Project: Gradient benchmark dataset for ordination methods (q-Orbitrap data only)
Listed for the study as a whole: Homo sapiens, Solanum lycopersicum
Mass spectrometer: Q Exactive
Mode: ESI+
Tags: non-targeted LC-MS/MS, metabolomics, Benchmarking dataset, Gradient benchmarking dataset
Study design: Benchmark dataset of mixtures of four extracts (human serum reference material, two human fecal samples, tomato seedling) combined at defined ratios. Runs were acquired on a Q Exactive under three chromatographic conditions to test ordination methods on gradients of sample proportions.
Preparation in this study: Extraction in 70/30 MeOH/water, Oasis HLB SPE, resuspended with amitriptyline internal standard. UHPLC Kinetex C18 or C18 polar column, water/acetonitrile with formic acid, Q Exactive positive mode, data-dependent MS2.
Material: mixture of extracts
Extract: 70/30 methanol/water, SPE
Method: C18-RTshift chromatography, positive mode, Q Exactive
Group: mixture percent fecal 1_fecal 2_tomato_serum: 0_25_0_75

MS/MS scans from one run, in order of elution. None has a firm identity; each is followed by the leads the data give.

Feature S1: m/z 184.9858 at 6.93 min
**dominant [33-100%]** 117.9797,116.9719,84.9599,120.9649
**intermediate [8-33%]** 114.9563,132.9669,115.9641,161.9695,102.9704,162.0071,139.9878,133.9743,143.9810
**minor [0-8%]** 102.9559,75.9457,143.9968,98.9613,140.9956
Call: Likely inorganic or metal-containing ion.

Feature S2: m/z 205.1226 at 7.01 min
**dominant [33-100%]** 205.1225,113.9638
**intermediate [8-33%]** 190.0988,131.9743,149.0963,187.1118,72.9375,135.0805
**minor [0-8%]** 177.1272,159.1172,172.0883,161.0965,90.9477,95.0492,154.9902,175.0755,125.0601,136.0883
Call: C13H17O2+; most likely C13H16O2 as [M+H]+. No structure assigned. A better scan would help confirm this.
Peaks: 205.1225 C13H17O2+ (precursor); 190.0988 C12H14O2+•; 187.1118 C13H15O+ (H2O lost); 177.1272 C12H17O+ (CO lost); 175.0755 C11H11O2+ (C2H6 lost); 172.0883 C12H12O+•; 161.0965 C11H13O+ (C2H4O lost); 159.1172 C12H15+ (CH2O2 lost); 149.0963 C10H13O+ (C3H4O lost); 135.0805 C9H11O+ (C4H6O lost); 125.0601 C7H9O2+ (C6H8 lost); 95.0492 C6H7O+ (C7H10O lost)
Ranked candidates for C13H16O2 [M+H]+: 2,5,7,8-tetramethyl-2H-chromen-6-ol, Cc1c(C)c2c(c(C)c1O)C=CC(C)O2, p=0.39; 2,2,3,5,6-pentamethyl-1-benzofuran-4-one, CC1=C(C)C(=O)C2=C(C)C(C)(C)OC2=C1, p=0.03; something else, p=0.58

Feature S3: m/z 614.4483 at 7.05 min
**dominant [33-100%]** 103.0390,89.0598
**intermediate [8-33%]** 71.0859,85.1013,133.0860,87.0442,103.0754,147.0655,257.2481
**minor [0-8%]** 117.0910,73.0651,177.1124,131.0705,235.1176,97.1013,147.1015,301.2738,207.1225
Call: [M+NH4]+ of C30H60O11; a weak lead is CCCCCCCCCCCCOCCOCCOCCOCCOCCOCCOCCOCCOCC(=O)O or something close to it. Likely class: Carboxylic acids and derivatives.
Peaks: 257.2481 C16H33O2+; 235.1176 C10H19O6+; 177.1124 C8H17O4+; 147.0655 C6H11O4+; 133.0860 C6H13O3+; 131.0705 C6H11O3+; 117.0910 C6H13O2+; 103.0754 C5H11O2+; 103.0390 C4H7O3+; 89.0598 C4H9O2+; 87.0442 C4H7O2+; 85.1013 C6H13+; 73.0651 C4H9O+; 71.0859 C5H11+
Ranked candidates for C30H60O11 [M+NH4]+: CCCCCCCCCCCCOCCOCCOCCOCCOCCOCCOCCOCCOCC(=O)O, p=0.42; something else, p=0.58

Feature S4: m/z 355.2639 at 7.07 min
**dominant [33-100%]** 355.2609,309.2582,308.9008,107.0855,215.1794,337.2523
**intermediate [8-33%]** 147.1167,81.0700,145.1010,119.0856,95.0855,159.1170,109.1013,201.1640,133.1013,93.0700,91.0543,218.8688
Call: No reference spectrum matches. No confident formula. Neutral losses: H2O to 337.2523, CH2O2 to 309.2582. Low-mass fragments fit 159.1170 C12H15+, 147.1167 C11H15+, 145.1010 C11H13+, 133.1013 C10H13+, 119.0856 C9H11+, 109.1013 C8H13+, 107.0855 C8H11+, 95.0855 C7H11+, 93.0700 C7H9+, 91.0543 C7H7+, 81.0700 C6H9+.

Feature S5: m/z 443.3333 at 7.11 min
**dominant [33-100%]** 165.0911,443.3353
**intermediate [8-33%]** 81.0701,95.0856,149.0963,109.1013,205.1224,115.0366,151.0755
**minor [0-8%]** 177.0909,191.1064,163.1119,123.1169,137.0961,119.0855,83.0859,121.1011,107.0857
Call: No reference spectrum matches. No confident formula. Low-mass fragments fit 163.1119 C11H15O+, 149.0963 C10H13O+, 137.0961 C9H13O+, 123.1169 C9H15+, 109.1013 C8H13+, 95.0856 C7H11+, 81.0701 C6H9+.

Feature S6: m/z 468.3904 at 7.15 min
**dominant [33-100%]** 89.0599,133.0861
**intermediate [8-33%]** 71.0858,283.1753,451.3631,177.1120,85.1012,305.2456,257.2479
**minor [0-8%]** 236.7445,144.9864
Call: [M+NH4]+ of C24H50O7; a weak lead is Hexaethylene glycol monododecyl ether, CCCCCCCCCCCCOCCOCCOCCOCCOCCOCCO or something close to it. Likely class: Organooxygen compounds.
Peaks: 451.3631 C24H51O7+ (NH3 lost); 283.1753 C12H27O7+ (C12H27N lost); 257.2479 C16H33O2+; 85.1012 C6H13+; 71.0858 C5H11+
Ranked candidates for C24H50O7 [M+NH4]+: Hexaethylene glycol monododecyl ether, CCCCCCCCCCCCOCCOCCOCCOCCOCCOCCO, p=0.33; something else, p=0.67

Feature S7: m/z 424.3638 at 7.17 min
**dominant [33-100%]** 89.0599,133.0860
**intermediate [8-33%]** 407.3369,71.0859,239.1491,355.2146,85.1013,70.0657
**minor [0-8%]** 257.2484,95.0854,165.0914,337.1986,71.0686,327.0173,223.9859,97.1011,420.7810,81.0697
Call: [M+NH4]+ of C22H46O6; probably Laureth-5, CCCCCCCCCCCCOCCOCCOCCOCCOCCO or a near isomer. Likely class: Organooxygen compounds.
Peaks: 407.3369 C22H47O6+ (NH3 lost); 239.1491 C10H23O6+ (C12H27N lost); 165.0914 C10H13O2+; 97.1011 C7H13+; 95.0854 C7H11+; 85.1013 C6H13+; 81.0697 C6H9+; 71.0859 C5H11+
Ranked candidates for C22H46O6 [M+NH4]+: Laureth-5, CCCCCCCCCCCCOCCOCCOCCOCCOCCO, p=0.38; something else, p=0.62

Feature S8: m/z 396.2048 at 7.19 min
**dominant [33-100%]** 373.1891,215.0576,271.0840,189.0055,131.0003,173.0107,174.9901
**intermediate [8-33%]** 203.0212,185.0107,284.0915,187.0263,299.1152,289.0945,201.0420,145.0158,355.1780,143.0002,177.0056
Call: Likely metal adduct ion.

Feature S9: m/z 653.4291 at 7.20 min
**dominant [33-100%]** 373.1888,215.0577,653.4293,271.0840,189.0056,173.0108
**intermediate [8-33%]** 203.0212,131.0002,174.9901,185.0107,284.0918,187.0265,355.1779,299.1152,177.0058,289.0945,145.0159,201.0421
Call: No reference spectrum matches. Formula candidates: C35H62N2O7P+, score 0.55. If right, neutral C35H61N2O7P, [M+H]+. Assuming C35H62N2O7P+: assigned ions: 373.1888 C17H30N2O5P+, 355.1779 C17H28N2O4P+, 299.1152 C13H20N2O4P+, 289.0945 C11H18N2O5P+, 284.0918 C16H14NO4+, 271.0840 C11H16N2O4P+, 215.0577 C8H12N2O3P+, 203.0212 C6H8N2O4P+, 201.0421 C7H10N2O3P+, 189.0056 C5H6N2O4P+, 187.0265 C6H8N2O3P+, 185.0107 C6H6N2O3P+, 177.0058 C4H6N2O4P+, 174.9901 C4H4N2O4P+, 173.0108 C5H6N2O3P+.

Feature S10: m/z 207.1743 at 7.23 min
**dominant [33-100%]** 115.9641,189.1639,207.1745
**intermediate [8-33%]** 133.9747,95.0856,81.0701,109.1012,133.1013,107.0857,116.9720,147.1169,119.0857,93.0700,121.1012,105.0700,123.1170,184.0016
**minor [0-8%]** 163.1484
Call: C14H23O+; most likely C14H22O as [M+H]+. No structure assigned.
Peaks: 207.1745 C14H23O+ (precursor); 189.1639 C14H21+ (H2O lost); 163.1484 C12H19+ (C2H4O lost); 147.1169 C11H15+ (C3H8O lost); 133.1013 C10H13+ (C4H10O lost); 123.1170 C9H15+ (C5H8O lost); 121.1012 C9H13+ (C5H10O lost); 119.0857 C9H11+ (C5H12O lost); 109.1012 C8H13+ (C6H10O lost); 107.0857 C8H11+ (C6H12O lost); 105.0700 C8H9+ (C6H14O lost); 95.0856 C7H11+ (C7H12O lost); 93.0700 C7H9+ (C7H14O lost); 81.0701 C6H9+ (C8H14O lost)

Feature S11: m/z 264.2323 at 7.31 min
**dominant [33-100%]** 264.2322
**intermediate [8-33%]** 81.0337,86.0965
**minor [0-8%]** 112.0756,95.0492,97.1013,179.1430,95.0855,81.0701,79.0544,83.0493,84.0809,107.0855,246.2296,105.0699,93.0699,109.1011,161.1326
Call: A weak lead: FA 12:2 amide of piperidine, C17H29NO, [M+H]+.
Peaks: 264.2322 C17H30NO+ (precursor); 179.1430 C12H19O+ (C5H11N lost); 161.1326 C12H17+ (C5H13NO lost); 112.0756 C6H10NO+ (C11H20 lost); 109.1011 C8H13+ (C9H17NO lost); 107.0855 C8H11+ (C9H19NO lost); 105.0699 C8H9+ (C9H21NO lost); 97.1013 C7H13+ (C10H17NO lost); 95.0855 C7H11+ (C10H19NO lost); 95.0492 C6H7O+ (C11H23N lost); 93.0699 C7H9+ (C10H21NO lost); 86.0965 C5H12N+ (C12H18O lost); 84.0809 C5H10N+ (C12H20O lost); 83.0493 C5H7O+ (C12H23N lost); 81.0701 C6H9+ (C11H21NO lost); 81.0337 C5H5O+ (C12H25N lost); 79.0544 C6H7+ (C11H23NO lost)

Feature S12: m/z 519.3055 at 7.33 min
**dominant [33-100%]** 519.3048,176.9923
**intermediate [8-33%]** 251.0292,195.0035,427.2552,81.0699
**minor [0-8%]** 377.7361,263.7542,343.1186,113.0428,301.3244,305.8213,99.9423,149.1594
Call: Probably LPG O-18:1, C24H49O8P, as [M+Na]+. This ion alone may not settle the call.
Peaks: 519.3048 C24H49NaO8P+ (precursor); 251.0292 C6H13NaO7P+; 195.0035 C3H9NaO6P+; 176.9923 C3H7NaO5P+; 81.0699 C6H9+

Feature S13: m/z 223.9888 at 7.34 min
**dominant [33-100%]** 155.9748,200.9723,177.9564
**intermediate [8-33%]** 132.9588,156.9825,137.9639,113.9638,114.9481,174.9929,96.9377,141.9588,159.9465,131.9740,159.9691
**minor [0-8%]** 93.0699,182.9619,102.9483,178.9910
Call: Likely inorganic or metal-containing ion.

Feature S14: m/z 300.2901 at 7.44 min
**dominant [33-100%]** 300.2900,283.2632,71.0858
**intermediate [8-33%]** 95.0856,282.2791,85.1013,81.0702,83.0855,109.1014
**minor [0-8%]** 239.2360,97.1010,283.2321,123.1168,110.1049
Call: [M+H]+ of C18H37NO2; probably Palmitoylethanolamide, CCCCCCCCCCCCCCCC(=O)NCCO or a near isomer. Likely class: Organonitrogen compounds.
Peaks: 300.2900 C18H38NO2+ (precursor); 283.2632 C18H35O2+ (NH3 lost); 282.2791 C18H36NO+ (H2O lost); 109.1014 C8H13+ (C10H25NO2 lost); 97.1010 C7H13+; 95.0856 C7H11+; 85.1013 C6H13+; 83.0855 C6H11+; 81.0702 C6H9+; 71.0858 C5H11+
Ranked candidates for C18H37NO2 [M+H]+: Palmitoylethanolamide, CCCCCCCCCCCCCCCC(=O)NCCO, p=0.38; 2-aminoethyl hexadecanoate, CCCCCCCCCCCCCCCC(=O)OCCN, p=0.04; something else, p=0.58

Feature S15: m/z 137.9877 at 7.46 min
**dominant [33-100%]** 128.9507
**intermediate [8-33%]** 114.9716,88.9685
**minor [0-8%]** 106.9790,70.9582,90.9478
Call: Likely inorganic or metal-containing ion.

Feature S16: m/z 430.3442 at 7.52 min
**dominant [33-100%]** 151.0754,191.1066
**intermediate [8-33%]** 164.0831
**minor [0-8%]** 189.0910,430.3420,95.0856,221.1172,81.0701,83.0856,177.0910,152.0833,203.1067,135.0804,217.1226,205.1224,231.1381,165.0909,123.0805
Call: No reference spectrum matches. Formula candidates: C24H49NO3P+, score 0.31; C26H44N3O2+, score 0.12. Low-mass fragments fit 95.0856 C7H11+, 83.0856 C6H11+, 81.0701 C6H9+.

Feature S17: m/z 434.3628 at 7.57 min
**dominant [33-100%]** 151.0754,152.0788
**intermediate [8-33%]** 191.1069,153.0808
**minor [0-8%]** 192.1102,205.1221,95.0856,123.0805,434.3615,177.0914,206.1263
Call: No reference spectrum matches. No confident formula. Low-mass fragments fit 123.0805 C8H11O+, 95.0856 C7H11+.

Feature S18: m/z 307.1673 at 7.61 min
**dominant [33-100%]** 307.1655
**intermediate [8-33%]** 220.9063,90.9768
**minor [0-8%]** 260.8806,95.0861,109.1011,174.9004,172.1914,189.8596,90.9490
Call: The ion is C19H24NaO2+. This ion alone may not settle the call.

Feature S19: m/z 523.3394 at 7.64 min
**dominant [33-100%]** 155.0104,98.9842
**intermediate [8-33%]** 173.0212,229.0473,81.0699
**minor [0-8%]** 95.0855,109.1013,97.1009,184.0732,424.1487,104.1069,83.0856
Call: C26H52O8P+; most likely C26H51O8P as [M+H]+. No structure assigned. Likely class: Glycerophospholipids.
Peaks: 229.0473 C6H14O7P+; 173.0212 C3H10O6P+; 155.0104 C3H8O5P+; 109.1013 C8H13+; 98.9842 H4O4P+; 97.1009 C7H13+; 95.0855 C7H11+; 81.0699 C6H9+

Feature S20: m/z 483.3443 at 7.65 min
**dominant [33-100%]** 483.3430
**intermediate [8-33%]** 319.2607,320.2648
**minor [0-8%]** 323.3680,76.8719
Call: Tentative composition C29H48NaO4+.
Peaks: 483.3430 C29H48NaO4+ (precursor); 319.2607 C19H36NaO2+ (C10H12O2 lost)
Ranked candidates for C29H48O4 [M+Na]+: Lexacalcitol, C=C1C(=CC=C2CCCC3(C)C2CCC3C(C)OCCCC(O)(CC)CC)CC(O)CC1O, p=0.26; something else, p=0.74

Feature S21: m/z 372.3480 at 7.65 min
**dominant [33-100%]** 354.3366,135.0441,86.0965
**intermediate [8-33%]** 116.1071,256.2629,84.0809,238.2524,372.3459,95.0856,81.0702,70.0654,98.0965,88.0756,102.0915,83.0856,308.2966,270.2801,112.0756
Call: A weak lead: Cer 22:0;O2, C22H45NO3, [M+H]+.
Peaks: 372.3459 C22H46NO3+ (precursor); 354.3366 C22H44NO2+ (H2O lost); 270.2801 C17H36NO+ (C5H10O2 lost); 256.2629 C16H34NO+ (C6H12O2 lost); 238.2524 C16H32N+ (C6H14O3 lost); 116.1071 C6H14NO+; 112.0756 C6H10NO+; 102.0915 C5H12NO+; 98.0965 C6H12N+; 95.0856 C7H11+; 88.0756 C4H10NO+; 86.0965 C5H12N+; 84.0809 C5H10N+; 83.0856 C6H11+; 81.0702 C6H9+; 70.0654 C4H8N+

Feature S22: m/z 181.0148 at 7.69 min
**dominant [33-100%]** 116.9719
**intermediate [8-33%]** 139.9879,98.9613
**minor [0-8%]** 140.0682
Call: Likely inorganic or metal-containing ion.

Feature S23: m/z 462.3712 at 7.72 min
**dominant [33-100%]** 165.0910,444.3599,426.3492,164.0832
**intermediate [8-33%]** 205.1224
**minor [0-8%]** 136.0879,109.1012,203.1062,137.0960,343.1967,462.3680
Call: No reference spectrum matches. Formula candidates: C25H53NO4P+, score 0.89. If right, neutral C25H52NO4P, [M+H]+. Assuming C25H53NO4P+: peaks explained: 444.3599 C25H51NO3P+, 137.0960 C9H13O+, 109.1012 C8H13+. Neutral losses: H2O to 444.3599, 2 H2O to 426.3492.

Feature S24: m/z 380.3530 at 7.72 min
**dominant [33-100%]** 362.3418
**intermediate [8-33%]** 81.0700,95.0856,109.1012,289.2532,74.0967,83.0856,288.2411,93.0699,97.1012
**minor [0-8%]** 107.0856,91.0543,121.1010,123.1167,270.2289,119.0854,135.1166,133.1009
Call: A weak lead: FA 20:2;O amide of isobutylamine, C24H45NO2, [M+H]+.
Peaks: 362.3418 C24H44NO+ (H2O lost); 135.1166 C10H15+; 133.1009 C10H13+; 123.1167 C9H15+; 121.1010 C9H13+; 119.0854 C9H11+; 109.1012 C8H13+; 107.0856 C8H11+; 97.1012 C7H13+; 95.0856 C7H11+; 93.0699 C7H9+; 91.0543 C7H7+; 83.0856 C6H11+; 81.0700 C6H9+; 74.0967 C4H12N+

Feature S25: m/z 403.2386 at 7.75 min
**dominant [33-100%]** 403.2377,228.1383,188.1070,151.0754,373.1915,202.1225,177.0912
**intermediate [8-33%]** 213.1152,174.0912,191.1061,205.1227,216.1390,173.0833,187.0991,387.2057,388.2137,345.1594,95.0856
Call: Possibly a dimer of the ion at 202.1225. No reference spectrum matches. Formula candidates: C26H31N2O2+, score 0.86. Assuming C26H31N2O2+: fragment formulas: 387.2057 C25H27N2O2+, 373.1915 C24H25N2O2+, 345.1594 C22H21N2O2+, 228.1383 C15H18NO+, 216.1390 C14H18NO+, 205.1227 C13H17O2+, 202.1225 C13H16NO+, 191.1061 C12H15O2+, 188.1070 C12H14NO+, 177.0912 C11H13O2+, 174.0912 C11H12NO+, 151.0754 C9H11O2+, 95.0856 C7H11+.
